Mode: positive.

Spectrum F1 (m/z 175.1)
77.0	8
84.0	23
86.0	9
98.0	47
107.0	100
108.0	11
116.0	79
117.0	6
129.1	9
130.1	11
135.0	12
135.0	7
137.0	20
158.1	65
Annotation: Ion formula probably C6H15N4O2+. The call may need more than this one scan. tR 0.8 min.

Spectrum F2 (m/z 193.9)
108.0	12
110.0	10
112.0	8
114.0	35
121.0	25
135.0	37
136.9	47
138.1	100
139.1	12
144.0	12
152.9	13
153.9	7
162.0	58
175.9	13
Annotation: Reads as inorganic or metal-containing ion. tR 0.4 min.

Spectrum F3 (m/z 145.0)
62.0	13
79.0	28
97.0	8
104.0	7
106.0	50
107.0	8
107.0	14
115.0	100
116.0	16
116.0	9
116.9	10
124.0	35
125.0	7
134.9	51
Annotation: Reads as inorganic or metal-containing ion. tR 0.8 min.

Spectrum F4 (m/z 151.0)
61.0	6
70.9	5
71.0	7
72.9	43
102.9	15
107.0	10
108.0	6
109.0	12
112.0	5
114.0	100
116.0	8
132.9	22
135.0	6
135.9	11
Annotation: Reads as inorganic or metal-containing ion. tR 0.6 min.

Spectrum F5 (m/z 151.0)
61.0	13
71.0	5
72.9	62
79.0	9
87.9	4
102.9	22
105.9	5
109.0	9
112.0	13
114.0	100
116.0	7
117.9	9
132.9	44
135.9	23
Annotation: Reads as inorganic or metal-containing ion. tR 0.7 min.

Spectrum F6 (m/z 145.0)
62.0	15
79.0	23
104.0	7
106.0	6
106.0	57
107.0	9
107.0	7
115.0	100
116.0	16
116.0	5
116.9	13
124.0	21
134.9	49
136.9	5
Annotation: Reads as inorganic or metal-containing ion. tR 0.6 min.

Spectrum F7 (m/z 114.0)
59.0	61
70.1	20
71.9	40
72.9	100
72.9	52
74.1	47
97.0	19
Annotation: Reads as inorganic or metal-containing ion. tR 0.4 min.

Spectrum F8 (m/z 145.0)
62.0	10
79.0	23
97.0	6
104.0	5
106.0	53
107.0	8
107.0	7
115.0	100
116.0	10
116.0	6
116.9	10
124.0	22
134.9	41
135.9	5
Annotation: Reads as inorganic or metal-containing ion. tR 0.7 min.

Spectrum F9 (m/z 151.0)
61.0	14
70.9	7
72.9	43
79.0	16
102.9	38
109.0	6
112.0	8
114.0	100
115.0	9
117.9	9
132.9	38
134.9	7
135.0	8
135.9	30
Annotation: Reads as inorganic or metal-containing ion. tR 0.8 min.

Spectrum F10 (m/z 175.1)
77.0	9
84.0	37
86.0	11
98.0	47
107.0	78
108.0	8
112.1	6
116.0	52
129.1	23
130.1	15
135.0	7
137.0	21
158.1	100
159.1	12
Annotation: Ion formula probably C6H15N4O2+. The call may need more than this one scan. tR 0.6 min.

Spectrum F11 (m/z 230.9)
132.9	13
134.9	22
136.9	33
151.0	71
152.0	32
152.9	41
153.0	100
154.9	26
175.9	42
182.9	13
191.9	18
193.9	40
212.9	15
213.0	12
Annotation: Reads as inorganic or metal-containing ion. tR 0.7 min.

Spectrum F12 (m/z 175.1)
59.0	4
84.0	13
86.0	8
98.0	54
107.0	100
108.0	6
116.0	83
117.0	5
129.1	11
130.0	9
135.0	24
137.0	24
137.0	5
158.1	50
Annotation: Ion formula probably C6H15N4O2+. The call may need more than this one scan. tR 0.6 min.

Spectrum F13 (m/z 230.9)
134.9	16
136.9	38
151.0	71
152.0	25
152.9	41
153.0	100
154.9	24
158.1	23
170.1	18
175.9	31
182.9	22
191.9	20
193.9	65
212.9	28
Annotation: Reads as inorganic or metal-containing ion. tR 0.8 min.

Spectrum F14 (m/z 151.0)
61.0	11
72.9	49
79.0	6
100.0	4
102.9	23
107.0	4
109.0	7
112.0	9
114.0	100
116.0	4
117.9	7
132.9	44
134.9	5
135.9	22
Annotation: Reads as inorganic or metal-containing ion. tR 0.7 min.

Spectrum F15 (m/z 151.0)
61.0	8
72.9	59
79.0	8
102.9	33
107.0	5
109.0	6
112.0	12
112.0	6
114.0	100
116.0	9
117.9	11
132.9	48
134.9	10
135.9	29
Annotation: Reads as inorganic or metal-containing ion. tR 0.7 min.

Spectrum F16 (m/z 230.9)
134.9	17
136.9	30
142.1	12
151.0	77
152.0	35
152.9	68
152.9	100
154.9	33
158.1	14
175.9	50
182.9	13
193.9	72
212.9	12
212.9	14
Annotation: Reads as inorganic or metal-containing ion. tR 0.9 min.

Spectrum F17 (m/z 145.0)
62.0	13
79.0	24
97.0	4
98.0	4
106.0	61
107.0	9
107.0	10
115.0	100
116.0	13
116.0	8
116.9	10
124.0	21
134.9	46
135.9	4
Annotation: Reads as inorganic or metal-containing ion. tR 0.7 min.

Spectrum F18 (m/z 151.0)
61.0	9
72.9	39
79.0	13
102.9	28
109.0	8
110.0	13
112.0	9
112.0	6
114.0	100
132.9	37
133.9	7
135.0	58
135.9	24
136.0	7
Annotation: Reads as inorganic or metal-containing ion. tR 0.9 min.

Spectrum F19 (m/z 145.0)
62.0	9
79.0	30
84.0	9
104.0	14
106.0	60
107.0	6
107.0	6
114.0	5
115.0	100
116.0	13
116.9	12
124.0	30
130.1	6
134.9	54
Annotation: Reads as inorganic or metal-containing ion. tR 0.6 min.

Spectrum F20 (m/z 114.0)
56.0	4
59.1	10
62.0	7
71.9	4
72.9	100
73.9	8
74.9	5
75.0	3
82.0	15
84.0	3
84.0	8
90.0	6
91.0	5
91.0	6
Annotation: Reads as inorganic or metal-containing ion. tR 0.4 min.

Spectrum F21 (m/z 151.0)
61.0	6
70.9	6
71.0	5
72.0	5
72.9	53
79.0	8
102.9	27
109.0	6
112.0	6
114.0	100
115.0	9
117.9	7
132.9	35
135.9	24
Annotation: Reads as inorganic or metal-containing ion. tR 0.8 min.

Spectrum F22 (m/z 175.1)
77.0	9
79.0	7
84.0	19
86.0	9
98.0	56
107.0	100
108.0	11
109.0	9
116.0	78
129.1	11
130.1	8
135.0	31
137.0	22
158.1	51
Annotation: Ion formula probably C6H15N4O2+. The call may need more than this one scan. tR 0.7 min.

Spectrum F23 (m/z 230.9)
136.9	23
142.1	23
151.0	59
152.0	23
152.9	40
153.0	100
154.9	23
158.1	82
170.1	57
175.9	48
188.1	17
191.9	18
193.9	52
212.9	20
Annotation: Reads as inorganic or metal-containing ion. tR 0.8 min.

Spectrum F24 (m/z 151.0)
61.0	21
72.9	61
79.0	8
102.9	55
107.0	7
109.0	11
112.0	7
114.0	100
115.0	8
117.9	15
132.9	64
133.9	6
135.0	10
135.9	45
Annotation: Reads as inorganic or metal-containing ion. tR 0.8 min.

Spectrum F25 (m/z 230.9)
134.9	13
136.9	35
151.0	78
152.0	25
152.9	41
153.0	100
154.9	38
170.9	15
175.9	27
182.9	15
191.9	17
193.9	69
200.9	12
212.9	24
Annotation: Reads as inorganic or metal-containing ion. tR 0.9 min.

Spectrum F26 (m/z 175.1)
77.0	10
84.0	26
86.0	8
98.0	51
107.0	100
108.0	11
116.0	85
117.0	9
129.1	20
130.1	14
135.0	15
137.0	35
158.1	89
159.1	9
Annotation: Ion formula probably C6H15N4O2+. The call may need more than this one scan. tR 0.6 min.

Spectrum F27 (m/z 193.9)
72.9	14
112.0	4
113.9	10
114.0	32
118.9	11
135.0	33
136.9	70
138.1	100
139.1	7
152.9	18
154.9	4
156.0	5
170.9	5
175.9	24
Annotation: Reads as inorganic or metal-containing ion. tR 0.3 min.

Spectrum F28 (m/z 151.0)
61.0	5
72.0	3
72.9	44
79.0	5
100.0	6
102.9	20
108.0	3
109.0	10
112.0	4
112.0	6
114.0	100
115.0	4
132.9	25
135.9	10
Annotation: Reads as inorganic or metal-containing ion. tR 0.6 min.

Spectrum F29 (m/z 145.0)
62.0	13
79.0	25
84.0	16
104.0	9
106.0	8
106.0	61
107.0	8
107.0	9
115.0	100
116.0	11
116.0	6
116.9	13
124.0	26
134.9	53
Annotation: Reads as inorganic or metal-containing ion. tR 0.6 min.

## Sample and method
Organism: Camellia sinensis
Material: green tea
Title: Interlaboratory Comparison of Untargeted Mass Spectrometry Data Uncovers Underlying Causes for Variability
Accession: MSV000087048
